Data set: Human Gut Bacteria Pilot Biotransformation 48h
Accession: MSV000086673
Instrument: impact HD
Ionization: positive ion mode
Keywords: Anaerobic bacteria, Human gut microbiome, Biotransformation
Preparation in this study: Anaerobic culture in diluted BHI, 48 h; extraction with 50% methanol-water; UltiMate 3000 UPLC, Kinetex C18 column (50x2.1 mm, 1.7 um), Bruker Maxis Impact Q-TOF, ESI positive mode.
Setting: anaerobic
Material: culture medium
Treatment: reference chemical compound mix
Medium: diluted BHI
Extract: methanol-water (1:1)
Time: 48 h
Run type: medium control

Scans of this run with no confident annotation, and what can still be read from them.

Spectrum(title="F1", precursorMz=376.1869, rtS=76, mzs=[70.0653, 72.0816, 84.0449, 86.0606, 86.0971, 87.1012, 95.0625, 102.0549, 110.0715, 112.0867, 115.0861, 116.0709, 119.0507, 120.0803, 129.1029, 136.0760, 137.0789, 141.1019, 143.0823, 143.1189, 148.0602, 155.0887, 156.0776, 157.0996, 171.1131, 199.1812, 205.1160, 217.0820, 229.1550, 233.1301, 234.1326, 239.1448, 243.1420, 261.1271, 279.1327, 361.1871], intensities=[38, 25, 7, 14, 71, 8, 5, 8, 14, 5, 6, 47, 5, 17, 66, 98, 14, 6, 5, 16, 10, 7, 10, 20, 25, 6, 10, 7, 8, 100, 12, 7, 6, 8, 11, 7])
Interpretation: [M+H]+ of C19H25N3O5; a weak lead is Pro-Tyr-Pro, O=C(NC(Cc1ccc(O)cc1)C(=O)N1CCCC1C(=O)O)C1CCCN1 or something close to it. Confidence 0.52.
Assigned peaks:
70.0653: C4H8N+
72.0816: C4H10N+
84.0449: C4H6NO+
86.0606: C4H8NO+
86.0971: C5H12N+
102.0549: C4H8NO2+
110.0715: C5H8N3+
112.0867: C5H10N3+
116.0709: C5H10NO2+
129.1029: C6H13N2O+
136.0760: C8H10NO+
141.1019: C7H13N2O+
143.0823: C6H11N2O2+
143.1189: C7H15N2O+
148.0602: C5H10NO4+
156.0776: C6H10N3O2+
171.1131: C8H15N2O2+
217.0820: C8H13N2O5+ (loss of C11H13N)
229.1550: C11H21N2O3+ (loss of C8H5NO2)
233.1301: C13H17N2O2+ (loss of C6H9NO3)
239.1448: C17H19O+ (loss of C2H7N3O4)
Structure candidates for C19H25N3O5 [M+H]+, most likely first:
32% Pro-Tyr-Pro, O=C(NC(Cc1ccc(O)cc1)C(=O)N1CCCC1C(=O)O)C1CCCN1
4% Tyr-Pro-Pro, NC(Cc1ccc(O)cc1)C(=O)N1CCCC1C(=O)N1CCCC1C(=O)O
64% not listed

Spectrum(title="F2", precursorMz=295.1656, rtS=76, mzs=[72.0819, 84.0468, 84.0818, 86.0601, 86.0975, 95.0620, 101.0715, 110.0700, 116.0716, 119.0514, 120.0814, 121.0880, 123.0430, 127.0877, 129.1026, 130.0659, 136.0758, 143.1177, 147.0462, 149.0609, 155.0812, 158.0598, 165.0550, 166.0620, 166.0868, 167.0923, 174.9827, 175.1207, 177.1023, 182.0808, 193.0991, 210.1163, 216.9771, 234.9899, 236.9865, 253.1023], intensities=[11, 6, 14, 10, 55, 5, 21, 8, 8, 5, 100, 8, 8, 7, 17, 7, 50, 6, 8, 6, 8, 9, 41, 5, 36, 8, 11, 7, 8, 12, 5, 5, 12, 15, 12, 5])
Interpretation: [M+H]+ of C15H22N2O4; a weak lead is H-Leu-Tyr-OH, CC(C)CC(N)C(=O)NC(Cc1ccc(O)cc1)C(=O)O or something close to it. Confidence 0.65.
Assigned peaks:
72.0819: C4H10N+
84.0818: C5H10N+
86.0601: C4H8NO+
86.0975: C5H12N+
101.0715: C4H9N2O+ (loss of C11H14O3)
116.0716: C5H10NO2+ (loss of C10H13NO2)
120.0814: C8H10N+ (loss of C7H13NO4)
127.0877: C6H11N2O+ (loss of C9H12O3)
129.1026: C6H13N2O+ (loss of C9H10O3)
130.0659: C9H8N+ (loss of C6H15NO4)
136.0758: C8H10NO+ (loss of C7H13NO3)
143.1177: C7H15N2O+ (loss of C8H8O3)
149.0609: C9H9O2+ (loss of C6H14N2O2)
155.0812: C7H11N2O2+ (loss of C8H12O2)
158.0598: C10H8NO+ (loss of C5H15NO3)
165.0550: C9H9O3+ (loss of C6H14N2O)
166.0868: C9H12NO2+ (loss of C6H11NO2)
177.1023: C10H13N2O+ (loss of C5H10O3)
Structure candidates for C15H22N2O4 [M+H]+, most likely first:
8% H-Leu-Tyr-OH, CC(C)CC(N)C(=O)NC(Cc1ccc(O)cc1)C(=O)O
3% 2-(6-aminohexanoylamino)-3-(4-hydroxyphenyl)propanoic acid, NCCCCCC(=O)NC(Cc1ccc(O)cc1)C(=O)O
89% not listed

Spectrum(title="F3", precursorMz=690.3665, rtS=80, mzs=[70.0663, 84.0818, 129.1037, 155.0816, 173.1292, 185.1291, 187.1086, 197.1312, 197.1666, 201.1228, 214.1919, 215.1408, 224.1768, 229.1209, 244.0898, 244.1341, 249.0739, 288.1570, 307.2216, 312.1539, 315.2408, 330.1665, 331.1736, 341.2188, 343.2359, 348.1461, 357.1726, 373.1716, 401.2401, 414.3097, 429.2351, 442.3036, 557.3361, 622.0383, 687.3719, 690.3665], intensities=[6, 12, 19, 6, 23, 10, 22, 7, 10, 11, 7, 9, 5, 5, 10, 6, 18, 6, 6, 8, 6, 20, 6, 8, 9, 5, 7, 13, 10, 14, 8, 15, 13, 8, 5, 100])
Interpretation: C29H52N7O12+; most likely C29H51N7O12 as [M+H]+. No structure assigned. This scan alone may not settle the call. Confidence 0.87.
Assigned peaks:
70.0663: C4H8N+
84.0818: C5H10N+
129.1037: C6H13N2O+
155.0816: C7H11N2O2+
173.1292: C8H17N2O2+
185.1291: C9H17N2O2+
187.1086: C8H15N2O3+
197.1666: C11H21N2O+
214.1919: C11H24N3O+
215.1408: C10H19N2O3+
224.1768: C12H22N3O+
229.1209: C11H13N6+
244.1341: C15H18NO2+
315.2408: C15H31N4O3+
330.1665: C14H24N3O6+
343.2359: C16H31N4O4+
414.3097: C20H40N5O4+
690.3665: precursor

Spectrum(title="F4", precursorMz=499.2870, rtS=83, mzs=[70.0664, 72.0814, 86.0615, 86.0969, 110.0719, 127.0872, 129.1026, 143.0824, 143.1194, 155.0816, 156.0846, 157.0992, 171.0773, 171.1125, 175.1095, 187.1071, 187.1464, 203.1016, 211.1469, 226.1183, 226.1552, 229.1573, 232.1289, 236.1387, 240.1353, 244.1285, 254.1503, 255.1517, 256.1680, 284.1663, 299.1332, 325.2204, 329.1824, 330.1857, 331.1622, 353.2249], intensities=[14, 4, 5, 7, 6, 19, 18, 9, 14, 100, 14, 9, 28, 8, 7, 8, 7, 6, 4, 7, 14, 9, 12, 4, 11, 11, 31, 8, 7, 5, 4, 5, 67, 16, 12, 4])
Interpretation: Tentative composition C22H39N6O7+. Confidence 0.67.
Assigned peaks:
70.0664: C4H8N+
72.0814: C4H10N+
86.0969: C5H12N+
110.0719: C5H8N3+
127.0872: C6H11N2O+
129.1026: C6H13N2O+
143.0824: C6H11N2O2+
143.1194: C7H15N2O+
155.0816: C7H11N2O2+
171.0773: C7H11N2O3+
175.1095: C7H15N2O3+
226.1552: C11H20N3O2+
240.1353: C11H18N3O3+
244.1285: C8H16N6O3+•
254.1503: C12H20N3O3+
299.1332: C7H19N6O7+
325.2204: C11H29N6O5+ (loss of C11H10O2)
329.1824: C14H25N4O5+ (loss of C8H14N2O2)
331.1622: C13H23N4O6+ (loss of C9H16N2O)

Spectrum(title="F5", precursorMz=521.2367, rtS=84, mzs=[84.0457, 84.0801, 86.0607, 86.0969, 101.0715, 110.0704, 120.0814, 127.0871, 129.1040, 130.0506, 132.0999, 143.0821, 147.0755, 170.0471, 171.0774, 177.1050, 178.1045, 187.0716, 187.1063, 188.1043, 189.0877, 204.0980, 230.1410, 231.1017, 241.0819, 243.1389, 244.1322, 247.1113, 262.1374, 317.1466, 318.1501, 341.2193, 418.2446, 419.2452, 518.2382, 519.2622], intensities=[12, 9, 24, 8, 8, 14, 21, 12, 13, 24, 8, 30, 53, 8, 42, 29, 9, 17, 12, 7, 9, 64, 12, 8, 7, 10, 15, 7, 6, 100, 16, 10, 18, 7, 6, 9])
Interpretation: C23H33N6O8+; most likely C23H32N6O8 as [M+H]+. No structure assigned. Confidence 0.80.
Assigned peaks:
84.0457: C4H6NO+
86.0607: C4H8NO+
86.0969: C5H12N+
101.0715: C4H9N2O+
120.0814: C8H10N+
127.0871: C6H11N2O+
130.0506: C5H8NO3+
143.0821: C6H11N2O2+
171.0774: C7H11N2O3+
187.0716: C7H11N2O4+
188.1043: C7H14N3O3+
189.0877: C7H13N2O4+
204.0980: C7H14N3O4+
230.1410: C12H16N5+
231.1017: C14H15O3+
243.1389: C16H19O2+
317.1466: C12H21N4O6+
341.2193: C16H29N4O4+ (loss of C7H4N2O4)
418.2446: C21H32N5O4+ (loss of C2HNO4)
Structure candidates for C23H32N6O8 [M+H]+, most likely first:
21% NCC(=O)NC(Cc1ccccc1)C(=O)N1CC(O)CC1C(=O)NCC(=O)NC(CCC(N)=O)C(=O)O (in silico)
79% not listed

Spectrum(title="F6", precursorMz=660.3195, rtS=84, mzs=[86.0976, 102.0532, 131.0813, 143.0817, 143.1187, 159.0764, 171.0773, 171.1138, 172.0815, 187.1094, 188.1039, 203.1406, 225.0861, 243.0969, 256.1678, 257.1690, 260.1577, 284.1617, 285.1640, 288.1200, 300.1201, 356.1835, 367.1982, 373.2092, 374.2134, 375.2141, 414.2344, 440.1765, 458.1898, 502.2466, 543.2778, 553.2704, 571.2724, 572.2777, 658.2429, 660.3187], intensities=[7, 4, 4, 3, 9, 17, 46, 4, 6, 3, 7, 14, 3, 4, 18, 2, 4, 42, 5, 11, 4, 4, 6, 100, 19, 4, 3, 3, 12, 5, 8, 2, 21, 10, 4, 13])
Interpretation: Tentative composition C27H46N7O12+. Confidence 0.52.
Assigned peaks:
86.0976: C5H12N+
131.0813: C5H11N2O2+
143.1187: C7H15N2O+
159.0764: C6H11N2O3+
171.0773: C7H11N2O3+
171.1138: C8H15N2O2+
188.1039: C7H14N3O3+
203.1406: C9H19N2O3+
458.1898: C18H28N5O9+
502.2466: C16H36N7O11+ (loss of C11H10O)
543.2778: C23H39N6O9+ (loss of C4H7NO3)
571.2724: C24H39N6O10+ (loss of C3H7NO2)
660.3187: precursor

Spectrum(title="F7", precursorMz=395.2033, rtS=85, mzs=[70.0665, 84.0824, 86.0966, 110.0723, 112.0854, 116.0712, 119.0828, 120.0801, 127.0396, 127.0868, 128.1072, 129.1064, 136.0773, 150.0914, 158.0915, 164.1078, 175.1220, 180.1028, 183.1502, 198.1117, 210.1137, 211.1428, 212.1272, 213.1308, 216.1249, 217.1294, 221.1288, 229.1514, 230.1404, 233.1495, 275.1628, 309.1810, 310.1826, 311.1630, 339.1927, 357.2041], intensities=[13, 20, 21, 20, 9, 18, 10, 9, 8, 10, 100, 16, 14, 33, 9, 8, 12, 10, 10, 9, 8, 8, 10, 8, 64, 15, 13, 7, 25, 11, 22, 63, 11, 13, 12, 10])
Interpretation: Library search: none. No confident formula. Losses from the precursor: C6H10O5 to 233.1495. By mass alone: 164.1078 C10H14NO+, 127.0396 C6H7O3+, 116.0712 C5H10NO2+, 86.0966 C5H12N+. Possible markers: 86.0966 (leucine or isoleucine immonium).

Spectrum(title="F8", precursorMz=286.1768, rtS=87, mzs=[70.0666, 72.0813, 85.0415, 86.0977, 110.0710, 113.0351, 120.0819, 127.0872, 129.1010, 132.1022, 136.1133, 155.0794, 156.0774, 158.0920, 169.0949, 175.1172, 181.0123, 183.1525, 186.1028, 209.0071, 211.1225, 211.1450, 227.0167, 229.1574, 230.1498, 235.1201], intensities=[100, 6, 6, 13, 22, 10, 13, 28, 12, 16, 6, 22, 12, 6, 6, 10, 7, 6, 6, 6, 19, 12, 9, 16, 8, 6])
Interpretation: C13H24N3O4+; most likely C13H23N3O4 as [M+H]+. No structure assigned.

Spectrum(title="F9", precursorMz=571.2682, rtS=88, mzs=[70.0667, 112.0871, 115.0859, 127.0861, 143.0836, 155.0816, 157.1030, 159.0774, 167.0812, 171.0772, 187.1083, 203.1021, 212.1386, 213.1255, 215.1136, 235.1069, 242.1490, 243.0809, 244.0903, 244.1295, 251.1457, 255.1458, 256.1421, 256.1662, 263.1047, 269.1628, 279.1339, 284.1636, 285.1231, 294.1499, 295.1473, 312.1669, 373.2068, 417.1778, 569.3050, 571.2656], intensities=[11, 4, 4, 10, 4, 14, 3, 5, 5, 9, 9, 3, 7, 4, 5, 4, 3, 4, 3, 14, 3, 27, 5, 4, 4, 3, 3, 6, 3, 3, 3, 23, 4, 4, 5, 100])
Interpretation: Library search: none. No confident formula. By mass alone: 171.0772 C7H11N2O3+, 159.0774 C6H11N2O3+, 112.0871 C5H10N3+.

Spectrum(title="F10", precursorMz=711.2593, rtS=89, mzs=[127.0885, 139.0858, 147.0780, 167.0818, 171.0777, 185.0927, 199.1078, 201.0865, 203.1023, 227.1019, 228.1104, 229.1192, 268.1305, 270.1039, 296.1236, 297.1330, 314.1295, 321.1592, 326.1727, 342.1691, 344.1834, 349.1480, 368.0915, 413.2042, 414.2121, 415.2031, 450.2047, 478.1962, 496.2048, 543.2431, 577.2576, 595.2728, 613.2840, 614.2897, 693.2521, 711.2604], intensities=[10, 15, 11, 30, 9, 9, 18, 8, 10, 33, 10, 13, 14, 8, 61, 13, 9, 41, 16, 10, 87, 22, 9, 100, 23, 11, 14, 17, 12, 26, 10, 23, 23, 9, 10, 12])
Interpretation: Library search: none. No confident formula. Losses from the precursor: H2O to 693.2521, H3PO4 to 613.2840.

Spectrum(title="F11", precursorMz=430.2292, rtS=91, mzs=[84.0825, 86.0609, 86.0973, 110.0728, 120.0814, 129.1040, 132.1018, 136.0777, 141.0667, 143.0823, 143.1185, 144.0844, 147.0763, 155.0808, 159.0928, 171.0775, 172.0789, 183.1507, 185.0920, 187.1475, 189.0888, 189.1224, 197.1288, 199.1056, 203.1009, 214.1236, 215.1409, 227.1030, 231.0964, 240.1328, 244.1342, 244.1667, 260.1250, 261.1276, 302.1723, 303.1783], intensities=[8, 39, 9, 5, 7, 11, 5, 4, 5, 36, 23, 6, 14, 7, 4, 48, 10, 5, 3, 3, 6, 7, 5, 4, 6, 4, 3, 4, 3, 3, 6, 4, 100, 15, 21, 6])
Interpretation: C18H32N5O7+; most likely C18H31N5O7 as [M+H]+. No structure assigned. This scan alone may not settle the call. Confidence 0.88.
Assigned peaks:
86.0609: C4H8NO+
86.0973: C5H12N+
120.0814: C8H10N+
132.1018: C6H14NO2+
141.0667: C6H9N2O2+
143.0823: C6H11N2O2+
143.1185: C7H15N2O+
147.0763: C5H11N2O3+
171.0775: C7H11N2O3+
183.1507: C10H19N2O+
189.0888: C7H13N2O4+
197.1288: C10H17N2O2+
244.1342: C15H18NO2+ (loss of C3H14N4O5)
260.1250: C10H18N3O5+ (loss of C8H14N2O2)
302.1723: C13H24N3O5+ (loss of C5H8N2O2)

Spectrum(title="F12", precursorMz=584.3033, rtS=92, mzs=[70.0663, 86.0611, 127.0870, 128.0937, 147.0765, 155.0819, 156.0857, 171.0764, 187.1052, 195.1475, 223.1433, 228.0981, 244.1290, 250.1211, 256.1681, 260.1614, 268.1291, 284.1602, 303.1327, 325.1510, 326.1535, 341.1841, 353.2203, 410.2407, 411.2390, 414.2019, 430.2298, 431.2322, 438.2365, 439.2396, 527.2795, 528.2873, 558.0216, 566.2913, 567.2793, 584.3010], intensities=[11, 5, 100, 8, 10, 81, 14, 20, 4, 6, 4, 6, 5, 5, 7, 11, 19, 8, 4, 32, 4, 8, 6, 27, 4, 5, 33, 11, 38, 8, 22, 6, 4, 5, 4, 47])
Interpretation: C25H42N7O9+; most likely C25H41N7O9 as [M+H]+. No structure assigned. Confidence 0.81.
Assigned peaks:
70.0663: C4H8N+
86.0611: C4H8NO+
127.0870: C6H11N2O+
147.0765: C5H11N2O3+
155.0819: C7H11N2O2+
171.0764: C7H11N2O3+
228.0981: C9H14N3O4+
260.1614: C11H22N3O4+
341.1841: C15H25N4O5+
438.2365: C20H32N5O6+ (loss of C5H10N2O3)
567.2793: C25H39N6O9+ (loss of NH3)
584.3010: precursor

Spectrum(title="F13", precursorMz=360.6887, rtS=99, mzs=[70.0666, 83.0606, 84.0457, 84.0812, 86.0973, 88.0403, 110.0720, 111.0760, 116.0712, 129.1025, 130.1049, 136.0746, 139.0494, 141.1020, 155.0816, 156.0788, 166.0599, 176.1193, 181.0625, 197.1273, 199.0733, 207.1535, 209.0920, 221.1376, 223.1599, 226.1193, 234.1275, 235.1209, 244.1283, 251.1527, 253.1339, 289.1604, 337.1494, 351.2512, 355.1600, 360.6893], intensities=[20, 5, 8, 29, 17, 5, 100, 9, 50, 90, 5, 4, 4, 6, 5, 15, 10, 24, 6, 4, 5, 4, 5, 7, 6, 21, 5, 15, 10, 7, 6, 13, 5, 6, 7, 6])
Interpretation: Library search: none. No confident formula. By mass alone: 116.0712 C5H10NO2+, 88.0403 C3H6NO2+, 86.0973 C5H12N+, 84.0812 C5H10N+, 83.0606 C4H7N2+. Possible markers: 86.0973 (leucine or isoleucine immonium), 84.0812 (lysine or pipecolate immonium).

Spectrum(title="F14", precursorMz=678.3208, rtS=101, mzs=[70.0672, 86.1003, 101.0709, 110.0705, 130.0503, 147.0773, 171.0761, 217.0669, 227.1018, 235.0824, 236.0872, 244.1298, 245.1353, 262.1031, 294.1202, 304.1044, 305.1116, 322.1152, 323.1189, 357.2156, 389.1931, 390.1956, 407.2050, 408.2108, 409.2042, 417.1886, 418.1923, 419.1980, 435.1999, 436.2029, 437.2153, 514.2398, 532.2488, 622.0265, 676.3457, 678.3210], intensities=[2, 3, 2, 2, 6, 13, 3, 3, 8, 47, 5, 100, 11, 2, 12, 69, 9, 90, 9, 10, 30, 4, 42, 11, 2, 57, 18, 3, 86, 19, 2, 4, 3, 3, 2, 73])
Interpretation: Tentative composition C29H44N9O10+. Confidence 0.61.
Assigned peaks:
130.0503: C5H8NO3+
147.0773: C5H11N2O3+
244.1298: C10H18N3O4+
678.3210: precursor

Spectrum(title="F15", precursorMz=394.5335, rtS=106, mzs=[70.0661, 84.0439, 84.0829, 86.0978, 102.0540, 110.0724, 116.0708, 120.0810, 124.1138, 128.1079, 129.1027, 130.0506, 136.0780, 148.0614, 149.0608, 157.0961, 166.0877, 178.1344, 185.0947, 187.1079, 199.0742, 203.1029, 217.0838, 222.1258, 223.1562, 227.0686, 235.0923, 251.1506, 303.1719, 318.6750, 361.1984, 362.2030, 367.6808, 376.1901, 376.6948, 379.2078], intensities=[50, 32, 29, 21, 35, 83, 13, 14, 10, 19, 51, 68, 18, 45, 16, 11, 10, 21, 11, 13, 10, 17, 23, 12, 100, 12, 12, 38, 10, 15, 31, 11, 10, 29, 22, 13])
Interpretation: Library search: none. No confident formula. By mass alone: 166.0877 C9H12NO2+, 130.0506 C5H8NO3+, 128.1079 C7H14NO+, 120.0810 C8H10N+, 116.0708 C5H10NO2+, 84.0439 C4H6NO+, 70.0661 C4H8N+. Possible markers: 84.0439 (glutamate or glutamine fragment), 70.0661 (proline immonium).

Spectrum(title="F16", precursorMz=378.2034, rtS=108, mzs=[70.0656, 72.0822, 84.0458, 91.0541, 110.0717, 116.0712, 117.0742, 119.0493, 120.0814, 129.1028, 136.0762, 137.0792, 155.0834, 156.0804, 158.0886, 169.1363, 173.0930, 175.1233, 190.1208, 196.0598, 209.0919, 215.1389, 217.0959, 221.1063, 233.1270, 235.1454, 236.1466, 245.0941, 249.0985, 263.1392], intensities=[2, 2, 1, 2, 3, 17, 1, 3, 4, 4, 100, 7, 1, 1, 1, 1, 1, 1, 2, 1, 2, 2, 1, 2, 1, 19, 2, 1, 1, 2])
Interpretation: [M+H]+ of C19H27N3O5; probably Tyr-Val-Pro, CC(C)C(NC(=O)C(N)Cc1ccc(O)cc1)C(=O)N1CCCC1C(=O)O or a near isomer. Likely class: Carboxylic acids and derivatives. Confidence 0.78.
Assigned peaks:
116.0712: C5H10NO2+
136.0762: C8H10NO+
235.1454: C13H19N2O2+ (loss of C6H9NO3)
Structure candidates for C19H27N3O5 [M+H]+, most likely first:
78% Tyr-Val-Pro, CC(C)C(NC(=O)C(N)Cc1ccc(O)cc1)C(=O)N1CCCC1C(=O)O
22% not listed
